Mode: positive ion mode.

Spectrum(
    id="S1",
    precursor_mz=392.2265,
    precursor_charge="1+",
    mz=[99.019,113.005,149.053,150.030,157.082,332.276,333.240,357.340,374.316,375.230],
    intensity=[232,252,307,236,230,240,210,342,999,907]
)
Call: Ion formula probably C18H34NO8+. A better scan would help confirm this. Some main peaks are unassigned, so the spectrum may be mixed. Elutes at 2.5 min.

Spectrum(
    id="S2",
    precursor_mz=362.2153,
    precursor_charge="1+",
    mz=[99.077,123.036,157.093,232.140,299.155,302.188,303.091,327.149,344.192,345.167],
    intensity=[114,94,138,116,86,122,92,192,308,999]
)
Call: Ion formula probably C17H32NO7+. A better scan would help confirm this. Some main peaks are unassigned, so the spectrum may be mixed. Elutes at 3.4 min.

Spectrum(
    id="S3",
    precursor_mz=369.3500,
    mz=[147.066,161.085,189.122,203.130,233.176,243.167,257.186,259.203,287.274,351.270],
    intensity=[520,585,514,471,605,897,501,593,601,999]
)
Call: Composition C27H45+; not identified further. A better scan would help confirm this. Some main peaks are unassigned, so the spectrum may be mixed. Elutes at 1.5 min.

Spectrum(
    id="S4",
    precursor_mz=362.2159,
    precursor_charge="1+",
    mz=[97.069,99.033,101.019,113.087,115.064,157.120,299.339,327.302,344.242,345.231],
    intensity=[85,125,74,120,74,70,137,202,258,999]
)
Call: Composition C17H32NO7+; not identified further. A better scan would help confirm this. Some main peaks are unassigned, so the spectrum may be mixed. Elutes at 1.6 min.

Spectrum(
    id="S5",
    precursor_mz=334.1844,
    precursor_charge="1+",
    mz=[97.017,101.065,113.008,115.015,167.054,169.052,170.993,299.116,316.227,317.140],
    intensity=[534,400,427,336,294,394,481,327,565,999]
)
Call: Composition C15H28NO7+; not identified further. A better scan would help confirm this. Some main peaks are unassigned, so the spectrum may be mixed. Elutes at 2.1 min.

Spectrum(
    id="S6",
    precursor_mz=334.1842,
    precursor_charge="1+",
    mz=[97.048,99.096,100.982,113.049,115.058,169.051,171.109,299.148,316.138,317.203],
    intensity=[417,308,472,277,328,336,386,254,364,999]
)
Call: Ion formula probably C15H28NO7+. A better scan would help confirm this. Some main peaks are unassigned, so the spectrum may be mixed. Elutes at 3.0 min.

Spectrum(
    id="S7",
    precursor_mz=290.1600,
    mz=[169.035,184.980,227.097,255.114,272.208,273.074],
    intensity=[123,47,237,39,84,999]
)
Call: Composition C13H24NO6+; not identified further. A better scan would help confirm this. Some main peaks are unassigned, so the spectrum may be mixed. Elutes at 3.1 min.

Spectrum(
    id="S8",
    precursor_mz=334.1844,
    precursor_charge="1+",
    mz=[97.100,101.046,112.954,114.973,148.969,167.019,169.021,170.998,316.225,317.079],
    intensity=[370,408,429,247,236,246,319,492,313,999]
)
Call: Composition C15H28NO7+; not identified further. A better scan would help confirm this. Some main peaks are unassigned, so the spectrum may be mixed. Elutes at 3.4 min.

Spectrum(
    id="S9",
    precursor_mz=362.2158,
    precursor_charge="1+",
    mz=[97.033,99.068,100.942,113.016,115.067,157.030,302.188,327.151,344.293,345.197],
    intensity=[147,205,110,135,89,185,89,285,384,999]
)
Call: Composition C17H32NO7+; not identified further. A better scan would help confirm this. Some main peaks are unassigned, so the spectrum may be mixed. Elutes at 2.5 min.

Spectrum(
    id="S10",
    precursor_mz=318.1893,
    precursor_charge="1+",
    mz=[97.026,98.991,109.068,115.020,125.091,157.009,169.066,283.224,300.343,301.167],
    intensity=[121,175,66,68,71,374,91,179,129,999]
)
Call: Composition C15H28NO6+; not identified further. A better scan would help confirm this. Elutes at 3.2 min.

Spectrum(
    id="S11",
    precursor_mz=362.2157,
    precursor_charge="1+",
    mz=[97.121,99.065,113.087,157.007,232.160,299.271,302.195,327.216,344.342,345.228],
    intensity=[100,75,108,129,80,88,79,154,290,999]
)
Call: Ion formula probably C17H32NO7+. A better scan would help confirm this. Some main peaks are unassigned, so the spectrum may be mixed. Elutes at 2.1 min.

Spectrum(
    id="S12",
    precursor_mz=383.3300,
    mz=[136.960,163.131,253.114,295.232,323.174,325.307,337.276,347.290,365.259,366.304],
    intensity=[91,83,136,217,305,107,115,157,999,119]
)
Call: Ion formula probably C27H43O+. A better scan would help confirm this. Some main peaks are unassigned, so the spectrum may be mixed. Elutes at 3.2 min.

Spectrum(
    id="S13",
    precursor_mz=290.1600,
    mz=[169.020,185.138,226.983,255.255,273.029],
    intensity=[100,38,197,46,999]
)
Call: Composition C13H24NO6+; not identified further. A better scan would help confirm this. Some main peaks are unassigned, so the spectrum may be mixed. Elutes at 2.5 min.

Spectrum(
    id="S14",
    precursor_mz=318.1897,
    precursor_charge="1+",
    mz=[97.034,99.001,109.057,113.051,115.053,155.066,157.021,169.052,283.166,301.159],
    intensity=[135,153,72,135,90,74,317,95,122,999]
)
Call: Composition C15H28NO6+; not identified further. A better scan would help confirm this. Elutes at 2.4 min.

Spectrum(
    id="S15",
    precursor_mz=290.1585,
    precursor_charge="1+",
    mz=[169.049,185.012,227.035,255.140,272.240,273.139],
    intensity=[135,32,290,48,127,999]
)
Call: Ion formula probably C13H24NO6+. A better scan would help confirm this. Some main peaks are unassigned, so the spectrum may be mixed. Elutes at 1.7 min.

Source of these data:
MS platform: LTQ Velos ETD
Study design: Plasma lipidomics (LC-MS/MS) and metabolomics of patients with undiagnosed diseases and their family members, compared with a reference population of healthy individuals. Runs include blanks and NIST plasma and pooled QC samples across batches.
Run type: blank
Method: LC-MS/MS lipidomics, positive mode
Title: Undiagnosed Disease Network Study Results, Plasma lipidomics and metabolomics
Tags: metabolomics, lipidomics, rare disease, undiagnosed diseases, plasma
